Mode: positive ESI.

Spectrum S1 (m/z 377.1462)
++, 10 to 30%: 57.0341 [C3H5O+], 61.0111, 70.0654 [C4H8N+], 72.0811 [C4H10N+], 116.0710 [C5H10NO2+], 123.0444 [C7H7O2+], 154.0866 [C8H12NO2+], 174.0588, 201.1236 [C9H17N2O3+ loss of C8H4N2O3], 211.0541, 219.0801, 345.1137 | +++, 30 to 70%: 56.0500 [C3H6N+], 86.0966 [C5H12N+], 132.1023 [C6H14NO2+], 168.0481, 201.0696, 247.0747 [C15H9N3O+•], 247.1289 | ++++, over 70%: 104.0530, 243.0878, 377.1461 [precursor]
Annotation: Best ion formula, uncertain: C17H21N4O6+. RT 2.5 min.

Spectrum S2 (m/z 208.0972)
+, up to 10%: 121.1013 [C9H13+ loss of C2HNO3], 181.1055, 184.9698, 191.1071 | ++, 10 to 30%: 59.0496 [C3H7O+ loss of C8H7NO2], 80.0496 [C5H6N+ loss of C6H8O3], 83.0493 [C5H7O+ loss of C6H7NO2], 131.0858 [C10H11+ loss of CH3NO3], 148.0761 [C9H10NO+ loss of C2H4O2], 149.0964 [C10H13O+ loss of CHNO2], 150.0915 [C9H12NO+ loss of C2H2O2], 162.0915 [C10H12NO+ loss of CH2O2], 208.0971 [precursor] | +++, 30 to 70%: 55.0547 [C4H7+ loss of C7H7NO3], 101.0598 [C5H9O2+ loss of C6H5NO], 120.0810 [C8H10N+ loss of C3H4O3], 122.0603 [C7H8NO+ loss of C4H6O2], 125.9866, 143.9971, 180.1022 [C10H14NO2+ loss of CO] | ++++, over 70%: 84.9598, 108.0445 [C6H6NO+ loss of C5H8O2]
Annotation: Composition C11H14NO3+; not identified further. RT 2.6 min.
Possible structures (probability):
- 5-[2-formyl-5-(hydroxymethyl)pyrrol-1-yl]pentanoic acid, O=Cc1ccc(CO)n1CCCCC(=O)O as [M+H-H2O]+ (in silico), p=0.06
- CC(C)C1C(=O)OCc2ccc(C=O)n21 as [M+H]+, p=0.06
- CC(CC(=O)O)Cn1c(C=O)ccc1CO as [M+H-H2O]+ (in silico), p=0.03
- something else, p=0.85

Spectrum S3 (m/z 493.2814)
+, up to 10%: 70.0654 [C4H8N+], 86.0965 [C5H12N+], 113.0711 [C5H9N2O+], 173.1284 [C8H17N2O2+], 253.0860 [C16H13O3+], 322.1436 [C20H20NO3+ loss of C8H17N3O], 464.2535 [C27H34N3O4+ loss of CH3N] | ++, 10 to 30%: 84.0809 [C5H10N+], 100.0758 [C5H10NO+], 112.1123 [C7H14N+], 120.0572 [C8H8O+•], 129.1389 [C7H17N2+], 212.1762 [C11H22N3O+], 214.1918 [C11H24N3O+], 229.2024 [C11H25N4O+], 266.0896 | +++, 30 to 70%: 98.0965 [C6H12N+], 119.0494 [C8H7O+], 251.0702 [C16H11O3+] | ++++, over 70%: 155.1181 [C8H15N2O+], 265.0860 [C17H13O3+], 493.2811 [precursor]
Annotation: [M+H]+ of C28H36N4O4; a weak lead is O=C1C2c3cc(ccc3OC2c2ccc(O)cc2)C2CC(O)=NCCCN1CCCCNCCCN2 or something close to it. RT 2.5 min.
Possible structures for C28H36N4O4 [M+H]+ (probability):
- O=C1C2c3cc(ccc3OC2c2ccc(O)cc2)C2CC(O)=NCCCN1CCCCNCCCN2, p=0.35
- O=C1CC2NCCCNCCCCN(CCCN1)C(=O)C=Cc1ccc(O)c(c1)Oc1ccc2cc1, p=0.12
- O=C1CC2NCCCNCCCCN(CCCN1)C(=O)C1c3c(cccc32)OC1c1ccc(O)cc1, p=0.11
- O=C1CC2NCCCCNCCCN(CCCN1)C(=O)C1c3cc2ccc3OC1c1ccc(O)cc1, p=0.06
- something else, p=0.36

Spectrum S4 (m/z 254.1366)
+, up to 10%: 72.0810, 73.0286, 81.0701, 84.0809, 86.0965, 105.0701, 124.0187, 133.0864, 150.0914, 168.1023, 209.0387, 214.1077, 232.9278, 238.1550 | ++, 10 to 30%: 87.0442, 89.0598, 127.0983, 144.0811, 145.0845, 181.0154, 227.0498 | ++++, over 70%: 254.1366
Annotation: Composition C11H21NNaO4+; not identified further. This ion alone may not settle the call. RT 2.5 min.

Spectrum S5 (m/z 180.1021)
+, up to 10%: 55.0547 [C4H7+ loss of C6H7NO2], 70.9421, 80.0496 [C5H6N+ loss of C5H8O2], 93.0699 [C7H9+ loss of C3H5NO2], 101.0598 [C5H9O2+ loss of C5H5N], 112.9669, 121.0650 [C8H9O+ loss of C2H5NO], 121.1013 [C9H13+ loss of CHNO2], 123.0806 [C8H11O+ loss of C2H3NO], 129.9792, 140.9620, 152.1071 [C9H14NO+ loss of CO], 157.9741, 162.0915 [C10H12NO+ loss of H2O], 164.0706 [C9H10NO2+ loss of CH4], 174.9854 | ++, 10 to 30%: 111.9685, 134.0967 [C9H12N+ loss of CH2O2], 136.0762 [C8H10NO+ loss of C2H4O], 138.0916 [C8H12NO+ loss of C2H2O], 139.9635 | ++++, over 70%: 180.1022 [precursor]
Annotation: Composition C10H14NO2+; not identified further. RT 2.6 min.

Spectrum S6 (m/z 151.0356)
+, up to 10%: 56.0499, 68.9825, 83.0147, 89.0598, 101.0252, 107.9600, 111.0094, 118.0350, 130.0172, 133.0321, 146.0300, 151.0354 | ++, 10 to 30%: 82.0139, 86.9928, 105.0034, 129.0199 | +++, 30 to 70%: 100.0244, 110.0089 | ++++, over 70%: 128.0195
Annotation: Probably not a sample metabolite as such: magnesium adduct ion, MgC5H7N2O2+. RT 2.7 min.

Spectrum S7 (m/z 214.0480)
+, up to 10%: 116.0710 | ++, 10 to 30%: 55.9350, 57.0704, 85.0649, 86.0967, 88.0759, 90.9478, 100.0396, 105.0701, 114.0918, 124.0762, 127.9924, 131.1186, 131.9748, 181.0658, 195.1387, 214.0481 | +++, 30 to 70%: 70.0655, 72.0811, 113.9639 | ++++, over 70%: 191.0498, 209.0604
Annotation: Best ion formula, uncertain: C10H9NNaO3+. This ion alone may not settle the call. Some main peaks are unassigned, so the spectrum may be mixed. RT 2.5 min.

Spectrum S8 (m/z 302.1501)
+, up to 10%: 84.0811 [C5H10N+], 144.0450 [C9H6NO+ loss of C7H14N2O2], 160.0954, 171.0771 [C7H11N2O3+ loss of C9H9N], 180.1027 [C10H14NO2+ loss of C6H6N2O], 262.0168 | ++, 10 to 30%: 70.0655 [C4H8N+], 86.0965 [C5H12N+], 114.0552 [C5H8NO2+ loss of C11H12N2O], 130.0658 [C9H8N+ loss of C7H12N2O3], 132.0810 [C9H10N+ loss of C7H10N2O3], 143.1183 [C7H15N2O+ loss of C9H5NO2], 144.0812 [C10H10N+ loss of C6H10N2O3], 144.1024 [C7H14NO2+ loss of C9H6N2O], 144.1389, 170.0601 [C11H8NO+ loss of C5H12N2O2], 239.0001, 286.1269, 302.1509 [precursor] | +++, 30 to 70%: 116.0708 [C5H10NO2+ loss of C11H10N2O], 285.1236 [C16H17N2O3+ loss of NH3] | ++++, over 70%: 159.0918 [C10H11N2+ loss of C6H9NO3]
Annotation: [M+H]+ of C16H19N3O3; a weak lead is trp-pro, NC(Cc1c[nH]c2ccccc12)C(=O)N1CCCC1C(=O)O or something close to it. RT 2.5 min.
Possible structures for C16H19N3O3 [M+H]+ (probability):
- trp-pro, NC(Cc1c[nH]c2ccccc12)C(=O)N1CCCC1C(=O)O, p=0.69
- something else, p=0.31

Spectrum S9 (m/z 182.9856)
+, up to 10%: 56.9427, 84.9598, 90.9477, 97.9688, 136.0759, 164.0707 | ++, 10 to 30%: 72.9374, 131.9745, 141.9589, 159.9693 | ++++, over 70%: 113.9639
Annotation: Reads as inorganic or metal-containing ion. RT 2.7 min.

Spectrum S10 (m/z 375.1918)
+, up to 10%: 116.0708 [C5H10NO2+], 130.0865 [C6H12NO2+], 177.0548 [C10H9O3+ loss of C10H18N2O2], 177.0913 [C11H13O2+ loss of C9H14N2O3], 205.0499 [C11H9O4+ loss of C9H18N2O], 224.1433 [C16H18N+ loss of C4H9NO5], 234.1129 [C13H16NO3+ loss of C7H11NO2], 297.1591 [C18H21N2O2+ loss of C2H6O3], 312.1594 [C19H22NO3+ loss of CH5NO2], 316.1735 | ++, 10 to 30%: 86.0965 [C5H12N+], 123.0442 [C7H7O2+], 150.0916 [C9H12NO+], 175.0758 [C11H11O2+], 204.1024 [C12H14NO2+ loss of C8H13NO3], 252.1384 [C17H18NO+ loss of C3H9NO4], 356.1488, 375.1914 [precursor] | +++, 30 to 70%: 84.0809 [C5H10N+], 223.1159, 315.1704 [C18H23N2O3+ loss of C2H4O2] | ++++, over 70%: 222.1126 [C12H16NO3+ loss of C8H11NO2]
Annotation: C20H27N2O5+; most likely C20H26N2O5 as [M+H]+. No structure assigned. RT 2.7 min.

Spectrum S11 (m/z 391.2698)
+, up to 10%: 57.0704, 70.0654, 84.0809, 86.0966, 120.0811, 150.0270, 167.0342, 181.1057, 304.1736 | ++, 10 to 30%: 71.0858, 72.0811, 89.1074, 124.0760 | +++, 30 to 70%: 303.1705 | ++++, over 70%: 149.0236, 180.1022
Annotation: By mass alone: 124.0760 C7H10NO+, 89.1074 C4H13N2+, 72.0811 C4H10N+, 71.0858 C5H11+, 57.0704 C4H9+. Formula: undetermined. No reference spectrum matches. RT 2.6 min.

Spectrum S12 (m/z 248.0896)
+, up to 10%: 58.0656 [C3H8N+ loss of C8H7NaO4], 91.0543 [C7H7+ loss of C4H8NNaO4], 120.0573 [C8H8O+•], 124.0873, 132.0392, 135.1172 [C10H15+ loss of CNNaO4], 148.0759 [C9H10NO+ loss of C2H5NaO3], 156.1022 [C8H14NO2+ loss of C3HNaO2], 175.0674, 224.9273, 229.2027 | ++, 10 to 30%: 72.0811 [C4H10N+ loss of C7H5NaO4], 84.0809 [C5H10N+ loss of C6H5NaO4], 119.0494 [C8H7O+ loss of C3H8NNaO3], 121.0651 [C8H9O+ loss of C3H6NNaO3], 129.1389, 146.0367 [C9H6O2+•], 203.0949, 210.1021 | +++, 30 to 70%: 112.1122 [C7H14N+ loss of C4HNaO4], 155.1181 | ++++, over 70%: 248.0895 [precursor]
Annotation: Best ion formula, uncertain: C11H15NNaO4+. RT 2.6 min.
Possible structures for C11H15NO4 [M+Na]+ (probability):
- Etilevodopa, CCOC(=O)C(N)Cc1ccc(O)c(O)c1, p=0.10
- N-(2-hydroxyethyl)-2-(2-methoxyphenoxy)acetamide, COc1ccccc1OCC(=O)NCCO, p=0.04
- something else, p=0.86

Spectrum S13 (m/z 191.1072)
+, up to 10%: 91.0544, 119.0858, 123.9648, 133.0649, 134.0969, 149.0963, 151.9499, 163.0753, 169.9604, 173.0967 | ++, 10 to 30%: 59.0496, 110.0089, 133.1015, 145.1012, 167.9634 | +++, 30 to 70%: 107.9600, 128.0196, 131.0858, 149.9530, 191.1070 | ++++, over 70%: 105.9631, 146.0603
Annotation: Best ion formula, uncertain: C12H15O2+. May be an in-source fragment. Some main peaks are unassigned, so the spectrum may be mixed. RT 2.6 min.

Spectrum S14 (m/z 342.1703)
+, up to 10%: 72.0810 [C4H10N+], 86.0966 [C5H12N+], 89.0598, 116.0707 [C5H10NO2+], 120.0810 [C8H10N+], 121.0842, 130.0865 [C6H12NO2+], 183.1130, 213.1389, 224.0236, 227.0923, 237.0907 [C16H13O2+ loss of C4H11NO2], 266.0898, 282.0886 [C17H14O4+•], 298.1152, 299.1277 [C18H19O4+ loss of C2H5N] | ++, 10 to 30%: 70.0654 [C4H8N+], 84.0809 [C5H10N+] | +++, 30 to 70%: 58.0656 [C3H8N+], 265.0860 [C17H13O3+ loss of C3H11NO], 297.1120 [C18H17O4+ loss of C2H7N] | ++++, over 70%: 342.1700 [precursor]
Annotation: Composition C20H24NO4+; not identified further. RT 2.5 min.
Possible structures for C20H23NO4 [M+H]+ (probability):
- Magnoflorine, COc1cc2c3c(c1[O-])-c1c(ccc(OC)c1O)CC3[N+](C)(C)CC2, p=0.30
- something else, p=0.70

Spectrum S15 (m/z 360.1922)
+, up to 10%: 71.0688, 72.0811, 84.0808, 86.0965 [C5H12N+], 98.0603, 126.0550, 130.1229, 201.1237, 214.1273, 218.1375, 246.1324, 360.1930 [precursor] | ++, 10 to 30%: 116.0708 [C5H10NO2+], 245.1285 [C14H17N2O2+ loss of C5H9NO2] | +++, 30 to 70%: 120.0810 [C8H10N+], 213.1237 [C10H17N2O3+ loss of C9H9NO], 217.1337 [C13H17N2O+ loss of C6H9NO3] | ++++, over 70%: 70.0655 [C4H8N+]
Annotation: Likely Phe-Pro-Pro, NC(Cc1ccccc1)C(=O)N1CCCC1C(=O)N1CCCC1C(=O)O or a close isomer (C19H25N3O4, [M+H]+). Class: Polypeptides. RT 2.6 min.
Possible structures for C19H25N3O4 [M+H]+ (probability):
- Phe-Pro-Pro, NC(Cc1ccccc1)C(=O)N1CCCC1C(=O)N1CCCC1C(=O)O, p=0.74
- something else, p=0.26

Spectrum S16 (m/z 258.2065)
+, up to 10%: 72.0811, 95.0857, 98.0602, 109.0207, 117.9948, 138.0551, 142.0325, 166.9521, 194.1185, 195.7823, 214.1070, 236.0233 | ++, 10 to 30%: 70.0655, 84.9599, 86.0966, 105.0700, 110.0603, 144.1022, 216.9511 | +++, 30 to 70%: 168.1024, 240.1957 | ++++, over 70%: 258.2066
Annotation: C14H28NO3+; most likely C14H27NO3 as [M+H]+. No structure assigned. RT 2.6 min.

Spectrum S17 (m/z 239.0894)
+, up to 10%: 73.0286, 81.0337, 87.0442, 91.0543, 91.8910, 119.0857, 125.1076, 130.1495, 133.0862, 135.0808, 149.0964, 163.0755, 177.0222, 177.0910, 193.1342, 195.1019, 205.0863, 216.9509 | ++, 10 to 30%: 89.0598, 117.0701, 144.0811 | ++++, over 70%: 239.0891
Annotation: Best ion formula, uncertain: C10H16NaO5+. This ion alone may not settle the call. RT 2.6 min.

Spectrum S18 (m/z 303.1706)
+, up to 10%: 70.0655 [C4H8N+], 86.0965 [C5H12N+], 112.0871, 138.0918 [C8H12NO+ loss of C9H11NO2], 303.1710 [precursor] | ++, 10 to 30%: 124.0760 [C7H10NO+ loss of C10H13NO2], 143.1182 [C7H15N2O+ loss of C10H8O2], 181.1056 | ++++, over 70%: 180.1022 [C10H14NO2+ loss of C7H9NO]
Annotation: Best ion formula, uncertain: C17H23N2O3+. RT 2.6 min.

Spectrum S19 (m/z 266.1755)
+, up to 10%: 62.9451, 73.0288, 83.9023, 86.0966, 92.0576, 100.0757, 101.0598 [C5H9O2+ loss of C10H15NO], 122.0712, 131.0537, 136.1126, 140.0168, 154.0482, 157.8348, 231.1241, 250.1445 | ++, 10 to 30%: 84.0445 [C4H6NO+ loss of C11H18O2], 102.0551 [C4H8NO2+ loss of C11H16O], 134.0603 [C8H8NO+ loss of C7H16O2] | +++, 30 to 70%: 91.0543 [C7H7+ loss of C8H17NO3], 148.0607, 266.1749 [precursor] | ++++, over 70%: 130.0502 [C5H8NO3+ loss of C10H16]
Annotation: Best ion formula, uncertain: C15H24NO3+. A better scan would help confirm this. RT 2.5 min.

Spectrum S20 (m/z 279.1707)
+, up to 10%: 87.0999, 100.0757, 121.0843, 279.1700 [precursor] | ++, 10 to 30%: 166.0865 [C9H12NO2+ loss of C6H11NO] | +++, 30 to 70%: 120.0810 [C8H10N+ loss of C7H13NO3] | ++++, over 70%: 86.0966 [C5H12N+ loss of C10H11NO3]
Annotation: [M+H]+ of C15H22N2O3; a weak lead is H-Leu-Phe-OH, CC(C)CC(N)C(=O)NC(Cc1ccccc1)C(=O)O or something close to it. RT 2.6 min.
Possible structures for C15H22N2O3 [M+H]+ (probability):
- H-Leu-Phe-OH, CC(C)CC(N)C(=O)NC(Cc1ccccc1)C(=O)O, p=0.53
- H-Ile-Phe, CCC(C)C(N)C(=O)NC(Cc1ccccc1)C(=O)O, p=0.06
- something else, p=0.41

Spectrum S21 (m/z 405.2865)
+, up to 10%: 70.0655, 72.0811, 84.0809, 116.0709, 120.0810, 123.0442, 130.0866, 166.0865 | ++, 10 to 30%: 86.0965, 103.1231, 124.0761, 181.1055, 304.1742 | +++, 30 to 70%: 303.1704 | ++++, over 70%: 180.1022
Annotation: By mass alone: 124.0761 C7H10NO+, 120.0810 C8H10N+, 103.1231 C5H15N2+, 86.0965 C5H12N+, 70.0655 C4H8N+. Tentative formulas, best first: C22H37N4O3+ 0.33. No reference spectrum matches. RT 2.7 min.

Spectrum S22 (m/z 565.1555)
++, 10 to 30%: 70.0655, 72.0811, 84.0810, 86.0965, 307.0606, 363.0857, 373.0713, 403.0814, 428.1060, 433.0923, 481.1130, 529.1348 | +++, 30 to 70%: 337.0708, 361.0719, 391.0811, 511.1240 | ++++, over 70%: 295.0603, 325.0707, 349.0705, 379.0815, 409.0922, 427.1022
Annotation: Losses from the precursor: 2 H2O to 529.1348, 3 H2O to 511.1240. By mass alone: 86.0965 C5H12N+, 84.0810 C5H10N+, 72.0811 C4H10N+, 70.0655 C4H8N+. Often a marker: 86.0965 (leucine or isoleucine immonium), 84.0810 (lysine or pipecolate immonium), 70.0655 (proline immonium); isomers are possible. Formula: undetermined. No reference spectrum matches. RT 2.6 min.

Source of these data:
Organism or sample type: Homo sapiens
MS platform: Q Exactive
Study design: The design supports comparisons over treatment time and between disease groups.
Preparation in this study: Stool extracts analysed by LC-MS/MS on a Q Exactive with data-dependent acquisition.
Material: feces
Time: week 2
Clinical group: Crohn's disease
Title: Untargeted Metabolomics Samples UCSD
Tags: untargeted metabolomics, LCMS
